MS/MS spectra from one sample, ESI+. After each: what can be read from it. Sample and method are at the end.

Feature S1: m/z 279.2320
(81.069, 0.168) [C6H9+]  (93.070, 0.061) [C7H9+]  (95.084, 0.329)  (97.101, 0.046) [C7H13+]  (109.100, 0.184) [C8H13+]  (121.097, 0.046)
(123.084, 0.035)  (123.117, 0.234) [C9H15+]  (124.121, 0.042)  (131.087, 0.048)  (137.135, 0.037)  (151.148, 0.090) [C11H19+]
(165.127, 0.050) [C11H17O+]  (167.103, 0.042)  (177.118, 0.041)  (179.140, 0.063)  (181.123, 0.040)  (195.139, 0.115)
(209.156, 0.051)  (223.149, 0.038)  (261.221, 0.138) [C18H29O+]  (279.232, 1.000) [precursor]
What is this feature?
The ion is C18H31O2+. A better scan would help confirm this. (p = 0.98). RT = 9.0 min

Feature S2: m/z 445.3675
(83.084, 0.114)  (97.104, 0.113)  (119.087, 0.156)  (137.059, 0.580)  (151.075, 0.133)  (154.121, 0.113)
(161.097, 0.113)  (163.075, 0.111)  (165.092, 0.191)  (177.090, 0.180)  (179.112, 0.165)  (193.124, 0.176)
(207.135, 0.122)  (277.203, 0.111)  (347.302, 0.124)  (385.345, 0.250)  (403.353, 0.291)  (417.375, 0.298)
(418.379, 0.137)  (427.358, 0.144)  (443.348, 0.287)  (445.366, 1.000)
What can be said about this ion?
Best ion formula, uncertain: C29H49O3+. RT = 9.0 min

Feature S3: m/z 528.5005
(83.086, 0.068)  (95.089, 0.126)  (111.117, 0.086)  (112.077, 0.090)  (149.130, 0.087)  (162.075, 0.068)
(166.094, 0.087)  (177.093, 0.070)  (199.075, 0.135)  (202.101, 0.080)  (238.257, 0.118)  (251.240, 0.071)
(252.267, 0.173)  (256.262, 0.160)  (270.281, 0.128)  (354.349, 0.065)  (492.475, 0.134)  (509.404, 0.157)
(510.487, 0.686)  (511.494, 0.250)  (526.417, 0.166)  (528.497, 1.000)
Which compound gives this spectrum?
Best ion formula, uncertain: C32H66NO4+. RT = 8.9 min

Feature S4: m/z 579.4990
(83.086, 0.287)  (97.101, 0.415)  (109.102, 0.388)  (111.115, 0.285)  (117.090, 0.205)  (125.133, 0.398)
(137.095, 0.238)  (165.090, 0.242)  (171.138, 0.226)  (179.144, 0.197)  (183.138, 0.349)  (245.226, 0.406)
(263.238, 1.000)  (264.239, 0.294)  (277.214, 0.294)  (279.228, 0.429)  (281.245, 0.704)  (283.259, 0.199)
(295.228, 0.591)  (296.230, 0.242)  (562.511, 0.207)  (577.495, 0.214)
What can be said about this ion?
Best ion formula, uncertain: C36H67O5+. RT = 9.0 min

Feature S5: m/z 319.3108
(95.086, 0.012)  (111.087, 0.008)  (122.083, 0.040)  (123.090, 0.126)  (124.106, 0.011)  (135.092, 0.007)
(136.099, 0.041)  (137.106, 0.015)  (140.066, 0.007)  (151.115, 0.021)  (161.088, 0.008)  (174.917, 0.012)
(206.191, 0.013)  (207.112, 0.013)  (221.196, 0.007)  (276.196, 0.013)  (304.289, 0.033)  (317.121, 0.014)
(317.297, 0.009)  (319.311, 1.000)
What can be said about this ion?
Best ion formula, uncertain: C21H39N2+. A better scan would help confirm this. RT = 9.0 min

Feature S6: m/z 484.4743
(95.084, 0.065)  (200.203, 0.036)  (204.101, 0.049)  (228.233, 0.300) [C14H30NO+]  (229.241, 0.030)  (238.256, 0.252)
(239.258, 0.032)  (256.264, 0.435) [C16H34NO+]  (257.261, 0.037)  (274.274, 0.125) [C16H36NO2+]  (284.298, 0.047)  (448.454, 0.093)
(449.459, 0.037)  (466.463, 0.949) [C30H60NO2+]  (467.465, 0.386)  (468.464, 0.047)  (470.397, 0.037)  (481.539, 0.030)
(482.402, 0.036)  (484.473, 1.000) [precursor]
Which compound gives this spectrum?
Likely formula C30H61NO3 ([M+H]+, ion C30H62NO3+). A better scan would help confirm this. (p = 0.86). RT = 9.0 min

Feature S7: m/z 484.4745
(95.085, 0.058) [C7H11+]  (98.985, 0.088)  (119.087, 0.040)  (123.120, 0.061)  (193.088, 0.035)  (201.105, 0.060)
(213.169, 0.043)  (228.231, 0.354) [C14H30NO+]  (238.254, 0.191)  (239.258, 0.086)  (240.041, 0.041)  (256.262, 0.333) [C16H34NO+]
(257.270, 0.078)  (266.299, 0.042)  (274.276, 0.125)  (449.447, 0.089)  (466.462, 1.000) [C30H60NO2+]  (467.464, 0.282)
(468.460, 0.049)  (481.387, 0.038)  (482.394, 0.072)  (484.472, 0.766) [precursor]
Annotation?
Likely formula C30H61NO3 ([M+H]+, ion C30H62NO3+). A better scan would help confirm this. (p = 0.85). RT = 9.0 min

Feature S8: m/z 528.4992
(83.086, 0.052) [C6H11+]  (97.102, 0.040) [C7H13+]  (98.060, 0.038) [C5H8NO+]  (109.102, 0.063) [C8H13+]  (123.117, 0.037) [C9H15+]  (155.143, 0.029) [C10H19O+]
(165.092, 0.039) [C10H13O2+]  (226.253, 0.031) [C15H32N+]  (238.251, 0.174)  (240.266, 0.043)  (256.263, 0.248) [C16H34NO+]  (257.269, 0.033)
(270.280, 0.067)  (274.273, 0.039) [C16H36NO2+]  (492.478, 0.224) [C32H62NO2+]  (493.481, 0.068)  (510.488, 0.596) [C32H64NO3+]  (511.493, 0.200)
(512.423, 0.046)  (512.494, 0.060)  (526.425, 0.033)  (528.499, 1.000) [precursor]
What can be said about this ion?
Likely formula C32H65NO4 ([M+H]+, ion C32H66NO4+). Class: Sphingolipids. (p = 0.93). RT = 8.9 min

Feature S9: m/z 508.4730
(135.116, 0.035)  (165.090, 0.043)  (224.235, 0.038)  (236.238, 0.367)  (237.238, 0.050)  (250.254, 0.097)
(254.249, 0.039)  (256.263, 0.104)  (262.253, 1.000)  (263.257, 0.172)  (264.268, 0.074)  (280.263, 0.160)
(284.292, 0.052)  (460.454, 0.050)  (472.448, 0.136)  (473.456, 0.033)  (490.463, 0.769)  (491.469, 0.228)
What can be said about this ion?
The ion is C32H62NO3+. RT = 8.9 min

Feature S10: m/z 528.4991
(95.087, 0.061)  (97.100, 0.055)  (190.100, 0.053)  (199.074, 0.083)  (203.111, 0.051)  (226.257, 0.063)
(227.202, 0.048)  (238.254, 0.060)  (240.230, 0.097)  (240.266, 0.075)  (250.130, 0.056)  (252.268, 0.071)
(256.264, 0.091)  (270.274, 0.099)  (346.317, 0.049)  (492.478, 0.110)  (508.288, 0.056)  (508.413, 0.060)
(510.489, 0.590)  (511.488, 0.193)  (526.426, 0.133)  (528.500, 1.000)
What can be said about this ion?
The ion is C32H66NO4+. RT = 8.9 min

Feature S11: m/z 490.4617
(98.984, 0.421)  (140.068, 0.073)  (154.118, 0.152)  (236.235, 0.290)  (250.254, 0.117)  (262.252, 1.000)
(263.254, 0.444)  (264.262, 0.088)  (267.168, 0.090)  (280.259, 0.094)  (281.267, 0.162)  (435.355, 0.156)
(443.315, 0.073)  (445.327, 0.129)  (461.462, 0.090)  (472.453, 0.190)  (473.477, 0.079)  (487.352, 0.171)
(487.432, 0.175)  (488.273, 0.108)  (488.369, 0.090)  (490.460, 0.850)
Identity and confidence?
Likely formula C32H61NO3 ([M+H-H2O]+, ion C32H60NO2+). RT = 8.9 min

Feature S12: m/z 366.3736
(81.069, 0.031) [C6H9+]  (83.084, 0.058) [C6H11+]  (95.085, 0.025) [C7H11+]  (97.063, 0.017)  (97.101, 0.032) [C7H13+]  (100.075, 0.020) [C5H10NO+]
(109.101, 0.019) [C8H13+]  (111.117, 0.023) [C8H15+]  (114.091, 0.048) [C6H12NO+]  (125.132, 0.023) [C9H17+]  (128.107, 0.022) [C7H14NO+]  (142.122, 0.019) [C8H16NO+]
(149.132, 0.018) [C11H17+]  (170.154, 0.038) [C10H20NO+]  (183.115, 0.015)  (198.186, 0.026)  (240.229, 0.018)  (268.265, 0.030)
(331.335, 0.054) [C24H43+]  (349.346, 0.173) [C24H45O+]  (350.349, 0.033)  (366.373, 1.000) [precursor]
Annotation?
Tentatively the lipid FA 24:1 amide (C24H47NO, [M+H]+). (p = 0.69). RT = 9.0 min

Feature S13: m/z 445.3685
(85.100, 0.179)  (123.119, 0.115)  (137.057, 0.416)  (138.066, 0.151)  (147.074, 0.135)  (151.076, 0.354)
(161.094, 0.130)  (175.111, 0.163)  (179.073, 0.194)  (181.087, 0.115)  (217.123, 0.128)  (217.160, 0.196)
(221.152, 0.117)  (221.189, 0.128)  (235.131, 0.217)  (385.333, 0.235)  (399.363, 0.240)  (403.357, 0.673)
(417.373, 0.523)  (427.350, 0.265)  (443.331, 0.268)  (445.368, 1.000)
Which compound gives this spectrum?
Best ion formula, uncertain: C29H49O3+. RT = 9.0 min

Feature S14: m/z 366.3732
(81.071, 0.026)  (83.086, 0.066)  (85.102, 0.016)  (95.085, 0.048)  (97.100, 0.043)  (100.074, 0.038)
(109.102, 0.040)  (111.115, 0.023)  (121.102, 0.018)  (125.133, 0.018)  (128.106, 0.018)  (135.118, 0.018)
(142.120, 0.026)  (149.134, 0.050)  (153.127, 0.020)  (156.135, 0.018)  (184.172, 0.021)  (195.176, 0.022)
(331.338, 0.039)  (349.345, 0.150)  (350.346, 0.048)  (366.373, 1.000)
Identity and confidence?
The ion is C24H48NO+. RT = 9.0 min

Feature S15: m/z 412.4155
(81.069, 0.032) [C6H9+]  (97.100, 0.049)  (151.064, 0.031)  (163.111, 0.031)  (174.187, 0.038)  (182.110, 0.033)
(190.779, 0.031)  (202.213, 0.033)  (212.193, 0.039)  (212.235, 0.231)  (213.244, 0.073)  (223.223, 0.033)
(227.205, 0.077)  (230.248, 0.601) [C14H32NO+]  (231.250, 0.065)  (233.256, 0.033)  (284.289, 0.031)  (301.141, 0.033)
(369.260, 0.032)  (396.409, 0.041)  (410.350, 0.088)  (412.414, 1.000) [precursor]
Annotation?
Best ion formula, uncertain: C26H54NO2+. (p = 0.70). RT = 9.0 min

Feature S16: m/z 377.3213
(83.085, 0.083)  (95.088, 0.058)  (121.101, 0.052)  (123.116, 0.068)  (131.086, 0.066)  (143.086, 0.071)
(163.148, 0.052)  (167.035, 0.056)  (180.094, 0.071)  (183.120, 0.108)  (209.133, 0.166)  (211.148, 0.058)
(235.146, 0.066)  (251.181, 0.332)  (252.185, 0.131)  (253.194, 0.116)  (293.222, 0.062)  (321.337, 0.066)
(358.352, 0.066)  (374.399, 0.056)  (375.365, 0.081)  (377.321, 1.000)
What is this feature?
The ion is C28H41+. A better scan would help confirm this. RT = 9.0 min

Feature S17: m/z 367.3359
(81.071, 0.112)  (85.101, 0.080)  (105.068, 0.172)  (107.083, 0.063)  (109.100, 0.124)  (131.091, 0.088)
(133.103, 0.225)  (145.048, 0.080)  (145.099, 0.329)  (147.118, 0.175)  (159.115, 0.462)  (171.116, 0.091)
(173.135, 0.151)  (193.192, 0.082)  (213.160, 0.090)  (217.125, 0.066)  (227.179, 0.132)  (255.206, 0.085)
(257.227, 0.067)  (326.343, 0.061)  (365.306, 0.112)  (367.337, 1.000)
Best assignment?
The ion is C27H43+. RT = 8.9 min

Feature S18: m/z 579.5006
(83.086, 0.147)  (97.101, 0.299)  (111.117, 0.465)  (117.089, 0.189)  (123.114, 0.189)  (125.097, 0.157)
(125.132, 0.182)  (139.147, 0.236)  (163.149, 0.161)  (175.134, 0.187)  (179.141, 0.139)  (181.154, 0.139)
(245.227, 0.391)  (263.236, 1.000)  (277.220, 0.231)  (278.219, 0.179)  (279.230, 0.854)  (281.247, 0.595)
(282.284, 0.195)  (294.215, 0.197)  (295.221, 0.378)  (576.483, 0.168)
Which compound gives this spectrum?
Best ion formula, uncertain: C36H67O5+. A better scan would help confirm this. RT = 9.0 min

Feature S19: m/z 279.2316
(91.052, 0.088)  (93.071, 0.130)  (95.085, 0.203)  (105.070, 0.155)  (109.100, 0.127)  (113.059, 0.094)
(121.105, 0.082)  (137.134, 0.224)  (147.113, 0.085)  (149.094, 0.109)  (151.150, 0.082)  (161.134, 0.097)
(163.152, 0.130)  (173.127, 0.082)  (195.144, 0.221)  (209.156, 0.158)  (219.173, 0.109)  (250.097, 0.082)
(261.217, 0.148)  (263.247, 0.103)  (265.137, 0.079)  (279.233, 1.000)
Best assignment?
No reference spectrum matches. No formula scored well. By mass alone: 105.070 C8H9+, 95.085 C7H11+. RT = 8.9 min

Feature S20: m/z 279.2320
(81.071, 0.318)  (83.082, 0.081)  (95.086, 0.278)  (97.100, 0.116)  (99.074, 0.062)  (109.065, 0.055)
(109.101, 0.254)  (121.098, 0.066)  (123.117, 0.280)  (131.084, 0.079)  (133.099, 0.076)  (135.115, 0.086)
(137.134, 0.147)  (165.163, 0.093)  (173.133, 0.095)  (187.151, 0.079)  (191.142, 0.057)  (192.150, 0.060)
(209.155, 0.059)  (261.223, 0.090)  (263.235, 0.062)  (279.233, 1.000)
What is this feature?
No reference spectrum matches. No formula scored well. By mass alone: 165.163 C12H21+, 123.117 C9H15+, 109.101 C8H13+. RT = 8.9 min

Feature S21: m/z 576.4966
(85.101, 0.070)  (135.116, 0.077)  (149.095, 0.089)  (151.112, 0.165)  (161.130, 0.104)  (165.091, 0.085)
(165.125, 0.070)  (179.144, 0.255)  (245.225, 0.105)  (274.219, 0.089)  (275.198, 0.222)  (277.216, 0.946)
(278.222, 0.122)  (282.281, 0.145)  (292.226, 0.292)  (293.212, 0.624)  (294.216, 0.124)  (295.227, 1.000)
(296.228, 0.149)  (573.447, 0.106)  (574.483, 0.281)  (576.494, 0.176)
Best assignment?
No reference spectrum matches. No formula scored well. By mass alone: 165.091 C10H13O2+, 151.112 C10H15O+, 149.095 C10H13O+, 85.101 C6H13+. RT = 8.9 min

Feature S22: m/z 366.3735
(81.069, 0.020) [C6H9+]  (83.085, 0.061) [C6H11+]  (95.085, 0.032) [C7H11+]  (97.065, 0.027) [C6H9O+]  (97.100, 0.048) [C7H13+]  (100.075, 0.017) [C5H10NO+]
(111.116, 0.029) [C8H15+]  (128.109, 0.020)  (135.116, 0.024) [C10H15+]  (139.111, 0.017) [C9H15O+]  (142.122, 0.021) [C8H16NO+]  (156.138, 0.020) [C9H18NO+]
(198.185, 0.017) [C12H24NO+]  (226.219, 0.017)  (240.233, 0.019)  (268.265, 0.018)  (282.280, 0.022) [C18H36NO+]  (296.296, 0.019)
(331.334, 0.039) [C24H43+]  (349.346, 0.161) [C24H45O+]  (350.349, 0.054)  (366.373, 1.000) [precursor]
Which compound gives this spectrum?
Tentatively the lipid FA 24:1 amide (C24H47NO, [M+H]+). (p = 0.61). RT = 9.0 min

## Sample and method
Sample origin: Homo sapiens
MS platform: maXis impact HD
Preparation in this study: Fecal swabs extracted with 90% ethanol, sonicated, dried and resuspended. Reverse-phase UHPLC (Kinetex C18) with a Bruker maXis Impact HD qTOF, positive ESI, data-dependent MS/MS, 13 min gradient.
Extract: 90% ethanol-water
Method: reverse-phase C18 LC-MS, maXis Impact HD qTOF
Material: stool (fecal swab)
Study: American Gut Phase 1 - Metabolomics
Accession: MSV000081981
